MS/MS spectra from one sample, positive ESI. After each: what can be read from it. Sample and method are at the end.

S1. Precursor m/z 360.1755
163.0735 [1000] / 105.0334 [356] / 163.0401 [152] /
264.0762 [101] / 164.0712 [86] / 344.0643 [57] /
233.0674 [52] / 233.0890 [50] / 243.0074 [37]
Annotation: Tentatively Di(propylene glycol) dibenzoate, CC(COCC(C)OC(=O)c1ccccc1)OC(=O)c1ccccc1 (C20H22O5, [M+NH4]+). Likely class: Benzene and substituted derivatives. Elutes at 1.5 min.
Peaks: 105.0334 = C7H5O+; 163.0401 = C9H7O3+; 163.0735 = C10H11O2+; 164.0712 = C9H10NO2+
Possible structures for C20H22O5 [M+NH4]+ (probability): 0.60 Di(propylene glycol) dibenzoate, CC(COCC(C)OC(=O)c1ccccc1)OC(=O)c1ccccc1; 0.14 2-(2-benzoyloxypropoxy)propyl benzoate, CC(COC(=O)c1ccccc1)OCC(C)OC(=O)c1ccccc1; 0.06 2-(1-benzoyloxypropan-2-yloxy)propyl benzoate, CC(COC(=O)c1ccccc1)OC(C)COC(=O)c1ccccc1; 0.04 3-(3-benzoyloxypropoxy)propyl benzoate, O=C(OCCCOCCCOC(=O)c1ccccc1)c1ccccc1; 0.16 something else

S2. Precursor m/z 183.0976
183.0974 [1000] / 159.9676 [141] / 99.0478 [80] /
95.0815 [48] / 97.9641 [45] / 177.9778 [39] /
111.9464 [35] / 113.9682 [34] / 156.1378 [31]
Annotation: Tentative composition C6H11N6O+. This scan alone may not settle the call. Elutes at 1.1 min.

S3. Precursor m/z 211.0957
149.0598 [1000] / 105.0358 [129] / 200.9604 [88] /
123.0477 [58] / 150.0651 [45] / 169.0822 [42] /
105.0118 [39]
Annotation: [M+H]+ of C11H14O4, probably 2-(2-Hydroxyethoxy)ethyl benzoate, O=C(OCCOCCO)c1ccccc1. Likely class: Benzene and substituted derivatives. This scan alone may not settle the call. Elutes at 1.4 min.
Peaks: 149.0598 = C9H9O2+ (*CCOC(=O)c1ccccc1)
Possible structures for C11H14O4 [M+H]+ (probability): 0.77 2-(2-Hydroxyethoxy)ethyl benzoate, O=C(OCCOCCO)c1ccccc1; 0.23 something else

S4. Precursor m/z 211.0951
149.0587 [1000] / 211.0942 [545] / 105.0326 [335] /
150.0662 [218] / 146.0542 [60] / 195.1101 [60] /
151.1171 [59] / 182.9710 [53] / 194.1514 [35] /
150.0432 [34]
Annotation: [M+H]+ of C11H14O4, probably 2-(2-Hydroxyethoxy)ethyl benzoate, O=C(OCCOCCO)c1ccccc1. Likely class: Benzene and substituted derivatives. Elutes at 0.9 min.
Peaks: 105.0326 = C7H5O+ benzoyl; 149.0587 = C9H9O2+ (*CCOC(=O)c1ccccc1); 211.0942 = C11H15O4+ precursor
Possible structures for C11H14O4 [M+H]+ (probability): 0.74 2-(2-Hydroxyethoxy)ethyl benzoate, O=C(OCCOCCO)c1ccccc1; 0.26 something else

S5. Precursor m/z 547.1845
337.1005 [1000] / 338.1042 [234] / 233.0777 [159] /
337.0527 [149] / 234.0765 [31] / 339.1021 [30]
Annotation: Tentative formulas, best first: C25H31N4O8S+, score 0.11. Elutes at 1.5 min.

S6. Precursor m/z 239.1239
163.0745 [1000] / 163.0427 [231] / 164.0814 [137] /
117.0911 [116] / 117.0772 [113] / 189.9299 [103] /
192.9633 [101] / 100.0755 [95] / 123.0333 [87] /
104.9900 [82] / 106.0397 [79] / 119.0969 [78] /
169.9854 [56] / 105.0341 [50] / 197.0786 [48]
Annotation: Ion C13H19O4+, likely [M+H]+ of C13H18O4; structure open. Likely class: Benzene and substituted derivatives. This scan alone may not settle the call. Elutes at 0.9 min.
Peaks: 105.0341 = C7H5O+; 117.0911 = C6H13O2+; 163.0745 = C10H11O2+ loss of C3H8O2; 197.0786 = C10H13O4+ loss of C3H6
Possible structures for C13H18O4 [M+H]+ (probability): 0.30 1-(2-hydroxypropoxy)propan-2-yl benzoate, CC(O)COCC(C)OC(=O)c1ccccc1; 0.11 3-(3-hydroxypropoxy)propyl benzoate, O=C(OCCCOCCCO)c1ccccc1; 0.05 2-(2-hydroxypropoxy)propyl benzoate, CC(O)COC(C)COC(=O)c1ccccc1; 0.05 1-(1-hydroxypropan-2-yloxy)propan-2-yl benzoate, CC(CO)OCC(C)OC(=O)c1ccccc1; 0.03 2-(1-hydroxypropan-2-yloxy)propyl benzoate, CC(CO)OC(C)COC(=O)c1ccccc1; 0.46 something else

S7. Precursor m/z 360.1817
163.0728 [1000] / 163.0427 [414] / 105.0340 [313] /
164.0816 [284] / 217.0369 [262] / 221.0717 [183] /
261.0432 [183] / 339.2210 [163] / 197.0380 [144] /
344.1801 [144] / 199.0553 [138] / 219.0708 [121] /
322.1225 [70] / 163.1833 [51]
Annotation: Tentative composition C20H26NO5+. This scan alone may not settle the call. Some main peaks are unassigned, so the spectrum may be mixed. Elutes at 1.6 min.

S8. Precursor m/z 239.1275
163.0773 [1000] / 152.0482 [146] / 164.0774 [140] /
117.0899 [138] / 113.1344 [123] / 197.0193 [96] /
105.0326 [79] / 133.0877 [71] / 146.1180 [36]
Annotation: Ion formula C13H19O4+; adduct and structure open. This scan alone may not settle the call. Some main peaks are unassigned, so the spectrum may be mixed. Elutes at 0.9 min.

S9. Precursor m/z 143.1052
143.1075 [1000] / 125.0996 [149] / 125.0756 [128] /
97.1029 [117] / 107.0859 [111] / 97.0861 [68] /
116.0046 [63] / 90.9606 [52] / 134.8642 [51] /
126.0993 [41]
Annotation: Ion formula C8H15O2+; adduct and structure open. This scan alone may not settle the call. Elutes at 1.2 min.

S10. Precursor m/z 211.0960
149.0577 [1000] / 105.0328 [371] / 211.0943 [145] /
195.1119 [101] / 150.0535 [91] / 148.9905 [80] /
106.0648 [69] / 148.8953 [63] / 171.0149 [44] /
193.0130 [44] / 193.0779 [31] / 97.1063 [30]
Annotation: Ion formula C11H15O4+; adduct and structure open. This scan alone may not settle the call. Some main peaks are unassigned, so the spectrum may be mixed. Elutes at 0.8 min.

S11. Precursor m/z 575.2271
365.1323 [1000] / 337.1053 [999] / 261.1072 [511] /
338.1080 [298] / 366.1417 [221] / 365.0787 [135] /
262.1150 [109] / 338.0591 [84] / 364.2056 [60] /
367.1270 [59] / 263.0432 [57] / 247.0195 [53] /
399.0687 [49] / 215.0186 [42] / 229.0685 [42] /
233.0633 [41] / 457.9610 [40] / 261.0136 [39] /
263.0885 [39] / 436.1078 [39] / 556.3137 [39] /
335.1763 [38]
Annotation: Ion C31H36NaO9+, likely [M+Na]+ of C31H36O9; structure open. Elutes at 1.7 min.
Peaks: 261.1072 = C13H18NaO4+; 365.1323 = C20H22NaO5+; 367.1270 = C23H20NaO3+

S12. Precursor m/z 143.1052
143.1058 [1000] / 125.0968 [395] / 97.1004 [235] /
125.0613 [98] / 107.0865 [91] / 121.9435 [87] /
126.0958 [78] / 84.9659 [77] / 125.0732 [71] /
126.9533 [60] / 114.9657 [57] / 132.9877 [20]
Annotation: Ion C8H15O2+, likely [M+H]+ of C8H14O2; structure open. This scan alone may not settle the call. Elutes at 1.4 min.
Peaks: 97.1004 = C7H13+ loss of CH2O2; 107.0865 = C8H11+ loss of 2 H2O; 125.0968 = C8H13O+ loss of H2O; 143.1058 = C8H15O2+ precursor
Possible structures for C8H14O2 [M+H]+ (probability): 0.21 gamma-Octanolactone, CCCCC1CCC(=O)O1; 0.79 something else

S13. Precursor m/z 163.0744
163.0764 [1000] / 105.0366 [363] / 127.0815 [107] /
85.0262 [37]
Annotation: Tentative composition C10H11O2+. Elutes at 0.9 min.

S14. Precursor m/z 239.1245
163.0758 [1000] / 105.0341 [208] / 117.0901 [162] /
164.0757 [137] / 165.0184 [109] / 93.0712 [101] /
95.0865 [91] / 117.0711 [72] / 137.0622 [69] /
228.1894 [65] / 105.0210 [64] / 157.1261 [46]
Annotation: Tentative composition C13H19O4+. This scan alone may not settle the call. Elutes at 1.0 min.
Peaks: 93.0712 = C7H9+; 95.0865 = C7H11+; 105.0341 = C7H5O+; 117.0711 = C9H9+; 117.0901 = C6H13O2+; 163.0758 = C10H11O2+ loss of C3H8O2
Possible structures for C13H18O4 [M+H]+ (probability): 0.19 1-(2-hydroxypropoxy)propan-2-yl benzoate, CC(O)COCC(C)OC(=O)c1ccccc1; 0.07 3-(3-hydroxypropoxy)propyl benzoate, O=C(OCCCOCCCO)c1ccccc1; 0.03 2-(2-hydroxypropoxy)propyl benzoate, CC(O)COC(C)COC(=O)c1ccccc1; 0.03 1-(1-hydroxypropan-2-yloxy)propan-2-yl benzoate, CC(CO)OCC(C)OC(=O)c1ccccc1; 0.68 something else

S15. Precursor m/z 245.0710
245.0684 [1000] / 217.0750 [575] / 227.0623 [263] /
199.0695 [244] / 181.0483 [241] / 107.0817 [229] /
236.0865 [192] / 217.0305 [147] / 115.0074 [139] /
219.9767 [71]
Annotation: Mass differences fit H2O to 227.0623, CO to 217.0750. Elutes at 1.3 min.

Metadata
Source given for the study: environmental samples
MS platform: maXis
Run details: treatment: cadaver decomposition; method: reverse phase C18, positive ESI, maXis II; setting: semi-arid steppe facility; material: soil swab near human cadaver
Title: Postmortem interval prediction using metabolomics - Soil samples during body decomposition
